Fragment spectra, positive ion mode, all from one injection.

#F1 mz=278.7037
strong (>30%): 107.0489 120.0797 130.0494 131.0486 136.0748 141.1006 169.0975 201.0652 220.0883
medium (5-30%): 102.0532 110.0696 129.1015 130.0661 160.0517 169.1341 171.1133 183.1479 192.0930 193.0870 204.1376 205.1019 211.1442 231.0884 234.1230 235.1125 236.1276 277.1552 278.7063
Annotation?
Formula: undetermined. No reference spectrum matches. Retention time: 268 s.

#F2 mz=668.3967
strong (>30%): 183.1492 [C10H19N2O+] 211.1443 [C11H19N2O2+] 555.3137 668.3973 [C31H54N7O9+ precursor]
medium (5-30%): 98.0588 [C5H8NO+] 126.0543 [C6H8NO2+] 147.0758 [C5H11N2O3+] 195.1130 [C10H15N2O2+] 212.1470 248.1245 308.1970 312.1920 409.2450 421.2814 458.2609 522.3292 556.3169
weak (<5%): 167.1179 184.1523 230.1142 309.2000 391.2342 393.2858 422.2837 440.2508 [C20H34N5O6+] 459.2649 537.3029 557.3195
Which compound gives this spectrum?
[M+H]+ of C31H53N7O9; a weak lead is CCC(C)C(N)C(=O)N1CCCC1C(=O)N1CCCC1C(=O)NC(CC(C)C)C(=O)NC(C(=O)NC(CCC(N)=O)C(=O)O)C(C)O or something close to it. Likely class: Polypeptides. This scan alone may not settle the call. Retention time: 272 s.
Ranked candidates for C31H53N7O9 [M+H]+: CCC(C)C(N)C(=O)N1CCCC1C(=O)N1CCCC1C(=O)NC(CC(C)C)C(=O)NC(C(=O)NC(CCC(N)=O)C(=O)O)C(C)O: 19%; not listed: 81%

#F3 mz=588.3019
strong (>30%): 169.1338 [C9H17N2O+] 197.1284 [C10H17N2O2+] 227.1390 263.1396 298.1765 326.1711 576.3314 576.8333 588.3029 [C29H42N5O8+ precursor]
medium (5-30%): 101.0697 [C4H9N2O+] 120.0796 129.1010 [C6H13N2O+] 166.0868 [C9H12NO2+] 181.0975 [C9H13N2O2+] 199.1439 [C10H19N2O2+] 200.1027 [C8H14N3O3+] 209.0921 [C10H13N2O3+] 228.1417 229.1542 [C11H21N2O3+] 264.1426 327.1763 392.1839 463.2664 540.3381 554.3372 554.8385 577.3339 577.8354
What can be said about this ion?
C29H42N5O8+; most likely C29H41N5O8 as [M+H]+. No structure assigned. This scan alone may not settle the call. Retention time: 295 s.

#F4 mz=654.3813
strong (>30%): 427.2553
medium (5-30%): 183.1493 [C10H19N2O+] 200.1394 [C9H18N3O2+] 211.1447 228.1347 308.1973 314.1718 330.2023 428.2585
weak (<5%): 98.0589 126.0543 [C6H8NO2+] 167.1177 183.1121 195.1128 [C10H15N2O2+] 201.1431 217.1192 229.1558 233.1499 245.1151 312.1912 325.1881 326.2062 326.2425 331.2058 344.1830 409.2463 429.2610 654.3841 [C30H52N7O9+ precursor]
Identity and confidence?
[M+H]+ of C30H51N7O9; a weak lead is CCC(C)C(NC(=O)C(N)CC(N)=O)C(=O)N1CCCC1C(=O)N1CCCC1C(=O)NC(CC(C)C)C(=O)NC(C(=O)O)C(C)O or something close to it. Likely class: Polypeptides. Retention time: 296 s.
Ranked candidates for C30H51N7O9 [M+H]+: CCC(C)C(NC(=O)C(N)CC(N)=O)C(=O)N1CCCC1C(=O)N1CCCC1C(=O)NC(CC(C)C)C(=O)NC(C(=O)O)C(C)O: 37%; CC(C)CC(NC(=O)C1CCCN1C(=O)C1CCCN1C(=O)C(CC(C)C)NC(=O)C(N)CC(N)=O)C(=O)NC(C(=O)O)C(C)O: 6%; not listed: 57%

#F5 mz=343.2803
strong (>30%): 140.1428 [C9H18N+] 183.1490 [C10H19N2O+ (C6H16N4O lost)] 229.1546
medium (5-30%): 98.0579 98.0938 110.0696 [C5H8N3+] 114.1038 116.0693 [C5H10NO2+] 118.0861 [C5H12NO2+] 120.0803 128.0714 [C6H10NO2+] 129.1018 [C6H13N2O+] 130.0644 [C9H8N+] 141.1452 142.1209 [C8H16NO+] 146.0564 166.0607 [C7H8N3O2+ (C9H27N3 lost)] 185.1639 [C10H21N2O+ (C6H14N4O lost)] 197.1637 [C11H21N2O+ (C5H14N4O lost)] 211.1444 [C11H19N2O2+ (C5H16N4 lost)] 225.1592 [C12H21N2O2+ (C4H14N4 lost)] 230.1614 [C9H20N5O2+ (C7H15N lost)] 343.2825 [C16H35N6O2+ precursor]
weak (<5%): 114.0938 130.0842 136.0757 [C8H10NO+] 156.0725 326.2559 [C16H32N5O2+ (NH3 lost)]
Best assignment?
C16H35N6O2+; most likely C16H34N6O2 as [M+H]+. No structure assigned. Retention time: 297 s.

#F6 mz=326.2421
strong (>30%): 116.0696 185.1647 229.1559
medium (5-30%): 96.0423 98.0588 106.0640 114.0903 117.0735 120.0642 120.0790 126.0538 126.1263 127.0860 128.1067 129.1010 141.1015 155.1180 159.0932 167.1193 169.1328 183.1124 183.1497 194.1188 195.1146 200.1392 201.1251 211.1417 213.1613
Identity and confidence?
Small ions: 126.1263 C8H16N+, 120.0642 C4H10NO3+, 116.0696 C5H10NO2+. Tentative formulas, best first: C17H32N3O3+ (score 0.30, explains 89%). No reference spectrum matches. Retention time: 301 s.

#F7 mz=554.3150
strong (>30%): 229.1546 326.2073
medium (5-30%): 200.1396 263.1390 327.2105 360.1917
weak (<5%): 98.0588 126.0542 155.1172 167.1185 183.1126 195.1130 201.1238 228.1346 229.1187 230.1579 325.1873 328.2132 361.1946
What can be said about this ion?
C26H44N5O8+; most likely C26H43N5O8 as [M+H]+. No structure assigned. Likely class: Polypeptides. This scan alone may not settle the call. Retention time: 320 s.
Ranked candidates for C26H43N5O8 [M+H]+: CCC(C)C(NC(=O)C1CCCN1C(=O)C1CCCN1C(=O)C(NC(=O)C(N)CC(=O)O)C(C)CC)C(=O)O (in silico): 7%; CCC(C)C(NC(=O)C(N)CC(=O)O)C(=O)N1CCCC1C(=O)N1CCCC1C(=O)NC(CC(C)C)C(=O)O (in silico): 3%; not listed: 90%

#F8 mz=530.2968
strong (>30%): 155.0807 [C7H11N2O2+] 171.1492 [C9H19N2O+] 199.1448 215.1391 [C10H19N2O3+] 229.1543 [C11H21N2O3+] 530.2980 [C27H40N5O6+ precursor]
medium (5-30%): 116.0699 [C5H10NO2+] 120.0796 127.0858 [C6H11N2O+] 169.1343 [C9H17N2O+] 172.1527 173.1299 [C13H17+] 183.1493 [C10H19N2O+] 200.1480 211.1437 [C11H19N2O2+] 216.1422 217.1340 [C13H17N2O+] 218.1387 230.1130 [C9H16N3O4+] 230.1567 245.1275 [C14H17N2O2+] 286.1769 302.1489 [C16H20N3O3+] 326.2066 328.2217 329.2254 383.2285 384.2305
What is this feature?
C27H40N5O6+; most likely C27H39N5O6 as [M+H]+. No structure assigned. This scan alone may not settle the call. Retention time: 322 s.
Ranked candidates for C27H39N5O6 [M+H]+: CCC(C)C(NC(=O)C1CCCN1C(=O)CNC(=O)C1CCCN1C(=O)C(N)Cc1ccccc1)C(=O)O: 23%; CC(C)CC(NC(=O)C1CCCN1C(=O)CNC(=O)C1CCCN1C(=O)C(N)Cc1ccccc1)C(=O)O (in silico): 5%; not listed: 72%

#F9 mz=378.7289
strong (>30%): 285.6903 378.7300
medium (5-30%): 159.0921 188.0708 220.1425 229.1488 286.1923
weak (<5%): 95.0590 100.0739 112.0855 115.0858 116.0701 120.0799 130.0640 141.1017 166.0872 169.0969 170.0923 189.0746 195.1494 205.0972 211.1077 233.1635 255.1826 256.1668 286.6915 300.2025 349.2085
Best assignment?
Small ions: 116.0701 C5H10NO2+, 115.0858 C5H11N2O+. Formula: undetermined. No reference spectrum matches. Retention time: 347 s.

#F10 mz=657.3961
strong (>30%): 263.1394 360.1921
medium (5-30%): 171.1492 [C9H19N2O+] 199.1443 [C10H19N2O2+] 361.1954
weak (<5%): 126.0541 169.1336 195.1134 197.1288 200.1474 264.1427 296.1974 298.2130 324.1921 362.1976 395.2660 459.2604 [C24H35N4O5+ (C10H18N2O2 lost)] 460.2630 657.3973 [C34H53N6O7+ precursor]
Identity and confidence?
Likely CC(C)C(N)C(=O)NC(C(=O)NC(C(=O)N1CCCC1C(=O)N1CCCC1C(=O)NC(Cc1ccccc1)C(=O)O)C(C)C)C(C)C or a close isomer (C34H52N6O7, [M+H]+). Likely class: Polypeptides. Retention time: 348 s.
Ranked candidates for C34H52N6O7 [M+H]+: CC(C)C(N)C(=O)NC(C(=O)NC(C(=O)N1CCCC1C(=O)N1CCCC1C(=O)NC(Cc1ccccc1)C(=O)O)C(C)C)C(C)C: 72%; not listed: 28%

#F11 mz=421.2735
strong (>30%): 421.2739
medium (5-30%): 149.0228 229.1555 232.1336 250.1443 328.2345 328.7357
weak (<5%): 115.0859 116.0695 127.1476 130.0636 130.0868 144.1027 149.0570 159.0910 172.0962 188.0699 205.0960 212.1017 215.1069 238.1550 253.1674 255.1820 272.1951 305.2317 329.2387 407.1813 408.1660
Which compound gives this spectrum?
Small ions: 144.1027 C7H14NO2+, 127.1476 C9H19+, 116.0695 C5H10NO2+, 115.0859 C5H11N2O+. Formula: undetermined. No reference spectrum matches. Retention time: 369 s.

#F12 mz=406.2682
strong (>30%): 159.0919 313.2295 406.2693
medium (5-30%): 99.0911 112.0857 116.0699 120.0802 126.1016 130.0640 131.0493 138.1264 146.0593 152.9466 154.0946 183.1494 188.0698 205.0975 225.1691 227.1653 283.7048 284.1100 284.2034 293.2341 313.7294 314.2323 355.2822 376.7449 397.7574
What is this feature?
Small ions: 116.0699 C5H10NO2+, 99.0911 C5H11N2+. Formula: undetermined. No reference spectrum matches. Retention time: 372 s.

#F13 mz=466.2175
strong (>30%): 159.0445 [C10H7O2+] 215.1070 [C14H15O2+] 232.1336 [C14H18NO2+] 250.1442 [C14H20NO3+] 371.1593 [C20H23N2O5+ (C2H9NO3 lost)] 390.1540 [C20H24NO7+ (C2H8N2O lost)] 449.1921 [C22H29N2O8+ (NH3 lost)]
medium (5-30%): 97.0268 [C5H5O2+] 116.0704 [C5H10NO2+] 123.0074 133.0636 [C9H9O+] 139.0492 [C6H7N2O2+] 140.0338 [C6H6NO3+] 149.0582 [C9H9O2+] 177.0547 [C10H9O3+] 197.0954 [C14H13O+] 216.1102 217.0819 [C8H13N2O5+] 229.1558 233.1167 [C14H17O3+] 234.1207 251.1491 372.1445 [C20H22NO6+ (C2H10N2O2 lost)] 391.1597 407.1799 [C20H27N2O7+ (C2H5NO lost)] 448.2080 [C22H30N3O7+ (H2O lost)] 450.1951 451.1971
Identity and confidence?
[M+NH4]+ of C22H28N2O8; a weak lead is CC(=O)NC1CC(=O)OC1C(O)C(=O)NC(CC(C)C)C1Cc2cccc(O)c2C(=O)O1 or something close to it. Retention time: 383 s.
Ranked candidates: CC(=O)NC1CC(=O)OC1C(O)C(=O)NC(CC(C)C)C1Cc2cccc(O)c2C(=O)O1 as [M+NH4]+: 38%; CC(=O)NC(CC(N)=O)C(O)C(O)C(=O)NC(CC(C)C)C1Cc2cccc(O)c2C(=O)O1 as [M+H]+: 14%; not listed: 48%

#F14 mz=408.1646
strong (>30%): 116.0693 [C5H10NO2+] 159.0442 [C10H7O2+] 215.1077 [C14H15O2+ (C6H11NO6 lost)] 320.2388
medium (5-30%): 112.0875 126.1018 130.0491 [C5H8NO3+] 133.0602 138.1275 [C9H16N+] 145.0603 146.0606 [C9H8NO+] 152.1422 [C10H18N+] 159.0914 177.1160 188.0696 [C11H10NO2+] 198.1091 [C10H16NO3+] 213.1239 [C15H17O+ (C5H9NO7 lost)] 216.1082 225.1717 226.1086 [C11H16NO4+ (C9H10O4 lost)] 233.1173 [C14H17O3+ (C6H9NO5 lost)] 234.1698 235.1106 [C17H15O+ (C3H11NO7 lost)] 290.7114 366.2006 379.1919 383.7510 390.1567 [C20H24NO7+ (H2O lost)]
What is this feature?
C20H26NO8+; most likely C20H25NO8 as [M+H]+. No structure assigned. This scan alone may not settle the call. Retention time: 386 s.
Ranked candidates for C20H25NO8 [M+H]+: CC(C)CC(NC(=O)C(O)C1OC(=O)CC1O)C1Cc2cccc(O)c2C(=O)O1 (in silico): 15%; not listed: 85%

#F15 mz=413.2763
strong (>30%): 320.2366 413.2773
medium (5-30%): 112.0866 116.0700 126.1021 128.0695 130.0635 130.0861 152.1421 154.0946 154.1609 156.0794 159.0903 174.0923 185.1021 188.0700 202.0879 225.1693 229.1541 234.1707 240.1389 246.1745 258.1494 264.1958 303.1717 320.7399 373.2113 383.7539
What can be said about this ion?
Small ions: 116.0700 C5H10NO2+. Tentative formulas, best first: C25H37N2O3+ (score 0.16, explains 78%). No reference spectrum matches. Retention time: 388 s.

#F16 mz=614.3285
strong (>30%): 183.1494 [C10H19N2O+] 211.1442 [C11H19N2O2+] 261.1349 289.1297 326.2077
medium (5-30%): 116.0693 [C5H10NO2+] 176.0451 [C8H6N3O2+] 212.1457 229.1551 262.1380 290.1323 386.1826 [C19H24N5O4+] 499.2655
weak (<5%): 148.0508 184.0757 184.1518 194.0558 [C8H8N3O3+] 229.0974 263.1399 327.2132 360.1953 379.2438 387.1841 388.1883 500.2739 614.3279 [C30H44N7O7+ precursor]
Which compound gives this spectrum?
Best ion formula, uncertain: C30H44N7O7+. Retention time: 409 s.

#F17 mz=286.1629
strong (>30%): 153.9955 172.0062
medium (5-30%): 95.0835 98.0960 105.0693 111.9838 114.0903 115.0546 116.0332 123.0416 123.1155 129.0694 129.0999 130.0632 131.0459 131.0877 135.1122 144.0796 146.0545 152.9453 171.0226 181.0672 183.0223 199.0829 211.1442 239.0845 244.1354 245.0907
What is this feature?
Best ion formula, uncertain: C14H24NO5+. Another ion of the same compound would help confirm this. Some main peaks are unassigned, so the spectrum may be mixed. Retention time: 410 s.

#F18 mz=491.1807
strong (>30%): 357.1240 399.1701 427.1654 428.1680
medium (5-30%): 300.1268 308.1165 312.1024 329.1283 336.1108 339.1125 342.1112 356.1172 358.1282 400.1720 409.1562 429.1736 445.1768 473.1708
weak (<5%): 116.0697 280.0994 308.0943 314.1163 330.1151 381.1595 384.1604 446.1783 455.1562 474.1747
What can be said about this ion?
Mass differences fit H2O to 473.1708, CH2O2 to 445.1768, CH2O2 + H2O to 427.1654. Tentative formulas, best first: C24H31N2O7S+ (score 0.33, explains 100%); C27H27N2O7+ (score 0.32, explains 100%). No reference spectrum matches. Retention time: 415 s.

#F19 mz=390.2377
strong (>30%): 120.0800 132.0802 [C9H10N+] 188.1435 [C13H18N+] 277.1548
medium (5-30%): 105.0688 [C8H9+] 121.0827 130.0653 [C9H8N+] 133.0832 136.9743 189.1465 231.1504 [C14H19N2O+ (C7H13NO3 lost)] 233.1647 [C14H21N2O+ (C7H11NO3 lost)] 245.1654 [C15H21N2O+ (C6H11NO3 lost)] 273.1599 [C16H21N2O2+ (C5H11NO2 lost)] 278.1578 390.2381 [C21H32N3O4+ precursor]
weak (<5%): 98.0952 103.0534 117.0691 123.0071 129.0691 131.0721 159.0448 215.1071 [C14H15O2+ (C7H17N3O2 lost)] 232.1327 234.1678 246.1679 261.1609
What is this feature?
Best ion formula, uncertain: C21H32N3O4+. Retention time: 416 s.

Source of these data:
Organism or sample type: Photorhabdus or Xenorhabdus
Mass spectrometer: impact
Preparation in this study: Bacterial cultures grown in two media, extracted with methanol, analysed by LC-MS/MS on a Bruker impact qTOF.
Extract: methanol
Material: bacterial culture extract
Method: Bruker impact qTOF LC-MS/MS
Project: PhotoXeno Thai screen
